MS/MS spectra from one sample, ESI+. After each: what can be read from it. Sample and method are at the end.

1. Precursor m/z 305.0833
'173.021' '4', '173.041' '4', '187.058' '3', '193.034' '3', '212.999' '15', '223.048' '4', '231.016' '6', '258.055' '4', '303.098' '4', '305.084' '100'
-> Mass differences fit C5H8O4 to 173.041. Observed at 15 s.

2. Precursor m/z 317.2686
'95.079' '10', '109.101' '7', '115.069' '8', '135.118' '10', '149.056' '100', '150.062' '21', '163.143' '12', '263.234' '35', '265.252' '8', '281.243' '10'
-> Best ion formula, uncertain: C18H37O4+. Some main peaks are unassigned, so the spectrum may be mixed. Observed at 201 s.

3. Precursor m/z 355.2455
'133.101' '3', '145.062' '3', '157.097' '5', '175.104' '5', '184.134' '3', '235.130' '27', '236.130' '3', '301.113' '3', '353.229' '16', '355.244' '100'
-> Ion formula C18H36NaO5+; adduct and structure open. This ion alone may not settle the call. Observed at 209 s.

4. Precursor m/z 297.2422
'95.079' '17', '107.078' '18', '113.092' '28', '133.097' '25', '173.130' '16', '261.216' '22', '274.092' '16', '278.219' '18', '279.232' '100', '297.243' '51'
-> Ion formula C18H33O3+; adduct and structure open. Some main peaks are unassigned, so the spectrum may be mixed. Observed at 209 s.

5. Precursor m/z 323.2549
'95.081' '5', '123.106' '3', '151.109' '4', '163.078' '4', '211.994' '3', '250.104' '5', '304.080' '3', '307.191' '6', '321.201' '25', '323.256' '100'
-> Ion formula C18H36NaO3+; adduct and structure open. This ion alone may not settle the call. Observed at 221 s.

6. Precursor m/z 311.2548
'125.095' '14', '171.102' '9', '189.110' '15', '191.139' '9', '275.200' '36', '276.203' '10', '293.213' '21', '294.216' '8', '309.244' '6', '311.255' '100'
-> Ion formula C17H36NaO3+; adduct and structure open. This ion alone may not settle the call. Observed at 229 s.

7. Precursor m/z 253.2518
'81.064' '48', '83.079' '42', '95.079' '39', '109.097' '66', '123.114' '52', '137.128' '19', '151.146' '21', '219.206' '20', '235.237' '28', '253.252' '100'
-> Best ion formula, uncertain: C17H33O+. Some main peaks are unassigned, so the spectrum may be mixed. Observed at 269 s.

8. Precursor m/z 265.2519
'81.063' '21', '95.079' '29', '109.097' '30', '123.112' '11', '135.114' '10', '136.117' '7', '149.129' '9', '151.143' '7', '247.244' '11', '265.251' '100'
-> Best ion formula, uncertain: C18H33O+. Observed at 270 s.

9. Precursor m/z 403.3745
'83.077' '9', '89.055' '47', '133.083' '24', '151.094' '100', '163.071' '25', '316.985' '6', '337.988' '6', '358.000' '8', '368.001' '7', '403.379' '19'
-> Best ion formula, uncertain: C24H51O4+. This scan alone may not settle the call. Some main peaks are unassigned, so the spectrum may be mixed. Observed at 368 s.

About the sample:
Sample origin: Homo sapiens
Acquired on: maXis
This injection: clinical group: healthy; material: skin
Project: DrugMetabolism
Accession: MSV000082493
